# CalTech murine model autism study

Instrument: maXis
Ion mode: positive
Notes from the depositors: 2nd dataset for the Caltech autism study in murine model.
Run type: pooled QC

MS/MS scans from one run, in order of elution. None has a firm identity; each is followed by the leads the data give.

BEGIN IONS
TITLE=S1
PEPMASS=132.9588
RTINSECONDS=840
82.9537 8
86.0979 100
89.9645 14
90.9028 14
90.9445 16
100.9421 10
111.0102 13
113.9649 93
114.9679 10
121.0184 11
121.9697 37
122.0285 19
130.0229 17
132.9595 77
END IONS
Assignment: Reads as inorganic or metal-containing ion.

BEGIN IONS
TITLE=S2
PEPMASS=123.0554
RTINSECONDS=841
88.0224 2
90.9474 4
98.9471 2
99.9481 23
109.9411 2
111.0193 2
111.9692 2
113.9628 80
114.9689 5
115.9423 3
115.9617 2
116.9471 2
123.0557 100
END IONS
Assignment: Tentative composition C6H7N2O+.

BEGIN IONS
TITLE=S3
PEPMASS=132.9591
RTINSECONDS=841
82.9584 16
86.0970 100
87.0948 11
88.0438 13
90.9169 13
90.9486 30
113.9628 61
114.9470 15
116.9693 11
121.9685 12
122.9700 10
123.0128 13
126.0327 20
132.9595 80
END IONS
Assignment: Likely iron adduct ion: FeC2H5O3+.

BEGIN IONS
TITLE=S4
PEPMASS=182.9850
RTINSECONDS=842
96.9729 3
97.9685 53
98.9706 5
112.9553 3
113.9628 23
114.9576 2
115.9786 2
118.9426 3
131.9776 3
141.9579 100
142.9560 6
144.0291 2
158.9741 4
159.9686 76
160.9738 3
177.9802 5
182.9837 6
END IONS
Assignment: Reads as inorganic or metal-containing ion.

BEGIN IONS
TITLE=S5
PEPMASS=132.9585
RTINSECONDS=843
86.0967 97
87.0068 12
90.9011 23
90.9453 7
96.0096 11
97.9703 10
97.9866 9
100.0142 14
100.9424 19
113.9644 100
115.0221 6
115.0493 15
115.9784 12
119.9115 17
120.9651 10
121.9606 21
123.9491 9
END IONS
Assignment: Reads as inorganic or metal-containing ion.

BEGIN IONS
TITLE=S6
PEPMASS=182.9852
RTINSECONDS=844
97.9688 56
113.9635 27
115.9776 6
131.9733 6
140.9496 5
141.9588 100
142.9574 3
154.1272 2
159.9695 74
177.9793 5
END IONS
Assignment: Reads as inorganic or metal-containing ion.

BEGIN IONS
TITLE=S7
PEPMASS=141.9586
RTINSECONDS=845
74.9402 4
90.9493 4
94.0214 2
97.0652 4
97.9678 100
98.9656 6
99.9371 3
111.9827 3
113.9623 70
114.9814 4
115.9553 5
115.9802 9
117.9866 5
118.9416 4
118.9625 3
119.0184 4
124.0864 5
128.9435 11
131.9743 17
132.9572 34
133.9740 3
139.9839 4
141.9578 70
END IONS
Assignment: Reads as inorganic or metal-containing ion.

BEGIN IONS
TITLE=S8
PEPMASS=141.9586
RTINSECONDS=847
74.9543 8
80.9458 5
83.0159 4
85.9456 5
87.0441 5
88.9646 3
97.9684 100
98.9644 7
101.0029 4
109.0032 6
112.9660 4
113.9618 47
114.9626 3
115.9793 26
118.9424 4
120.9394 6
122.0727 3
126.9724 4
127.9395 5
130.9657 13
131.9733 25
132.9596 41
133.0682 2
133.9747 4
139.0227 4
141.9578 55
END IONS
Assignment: Reads as inorganic or metal-containing ion.

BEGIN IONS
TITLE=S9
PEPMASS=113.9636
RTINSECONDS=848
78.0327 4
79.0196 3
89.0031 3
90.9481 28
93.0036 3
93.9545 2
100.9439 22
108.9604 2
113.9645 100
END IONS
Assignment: Reads as inorganic or metal-containing ion.

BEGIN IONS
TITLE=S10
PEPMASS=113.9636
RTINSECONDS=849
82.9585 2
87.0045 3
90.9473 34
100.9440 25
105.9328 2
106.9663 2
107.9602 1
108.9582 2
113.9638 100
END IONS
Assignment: Reads as inorganic or metal-containing ion.

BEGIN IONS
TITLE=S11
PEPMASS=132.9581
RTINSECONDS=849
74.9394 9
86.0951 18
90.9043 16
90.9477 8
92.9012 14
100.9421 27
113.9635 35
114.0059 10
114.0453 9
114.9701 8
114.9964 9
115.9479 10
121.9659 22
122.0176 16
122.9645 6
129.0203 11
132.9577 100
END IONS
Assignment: Reads as inorganic or metal-containing ion.

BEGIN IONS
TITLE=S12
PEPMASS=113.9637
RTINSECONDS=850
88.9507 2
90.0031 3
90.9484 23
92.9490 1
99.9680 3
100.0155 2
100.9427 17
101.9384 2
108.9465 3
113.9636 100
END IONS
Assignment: Reads as inorganic or metal-containing ion.

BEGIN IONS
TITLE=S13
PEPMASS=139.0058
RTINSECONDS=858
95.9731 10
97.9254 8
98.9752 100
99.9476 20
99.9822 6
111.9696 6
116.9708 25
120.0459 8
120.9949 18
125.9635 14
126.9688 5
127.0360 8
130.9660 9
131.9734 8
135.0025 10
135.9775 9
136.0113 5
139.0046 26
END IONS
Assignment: Tentative composition C3H7O4S+.
Peak formulas, by exact mass: 98.9752 = H3O4S+ (loss of C3H4) | 120.9949 = C3H5O3S+ (loss of H2O) | 139.0046 = precursor

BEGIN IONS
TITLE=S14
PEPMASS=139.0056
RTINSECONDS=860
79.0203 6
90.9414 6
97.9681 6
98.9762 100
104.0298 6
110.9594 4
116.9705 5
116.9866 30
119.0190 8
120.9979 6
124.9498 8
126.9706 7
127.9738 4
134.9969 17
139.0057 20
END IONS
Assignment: Tentative composition C3H7O4S+. A better scan would help confirm this. Much of the strong signal is not assigned to this ion.

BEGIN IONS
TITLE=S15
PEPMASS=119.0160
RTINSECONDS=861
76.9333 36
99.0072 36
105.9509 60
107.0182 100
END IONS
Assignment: Tentative composition C4H7O2S+.

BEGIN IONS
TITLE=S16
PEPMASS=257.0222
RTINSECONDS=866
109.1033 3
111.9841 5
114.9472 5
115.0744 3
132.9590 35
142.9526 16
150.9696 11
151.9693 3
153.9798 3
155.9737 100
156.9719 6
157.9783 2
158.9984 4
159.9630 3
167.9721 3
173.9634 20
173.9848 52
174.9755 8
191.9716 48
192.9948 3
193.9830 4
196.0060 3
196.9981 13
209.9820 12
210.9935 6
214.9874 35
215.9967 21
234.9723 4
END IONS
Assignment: Reads as inorganic or metal-containing ion.

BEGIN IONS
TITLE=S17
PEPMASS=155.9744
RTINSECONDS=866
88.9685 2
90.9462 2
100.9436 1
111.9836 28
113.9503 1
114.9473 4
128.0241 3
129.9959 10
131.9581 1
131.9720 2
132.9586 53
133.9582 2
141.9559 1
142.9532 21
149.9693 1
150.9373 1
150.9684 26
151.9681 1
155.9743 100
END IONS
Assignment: Reads as inorganic or metal-containing ion.

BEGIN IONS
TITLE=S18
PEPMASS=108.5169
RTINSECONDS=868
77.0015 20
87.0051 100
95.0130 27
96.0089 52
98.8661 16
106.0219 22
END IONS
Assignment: No confident match or formula.

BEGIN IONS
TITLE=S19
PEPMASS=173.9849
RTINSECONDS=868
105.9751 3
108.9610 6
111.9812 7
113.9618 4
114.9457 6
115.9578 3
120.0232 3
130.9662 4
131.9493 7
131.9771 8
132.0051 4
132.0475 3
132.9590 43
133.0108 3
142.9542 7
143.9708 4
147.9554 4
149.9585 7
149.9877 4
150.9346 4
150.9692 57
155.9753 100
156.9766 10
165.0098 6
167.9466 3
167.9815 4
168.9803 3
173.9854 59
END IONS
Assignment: Reads as inorganic or metal-containing ion.
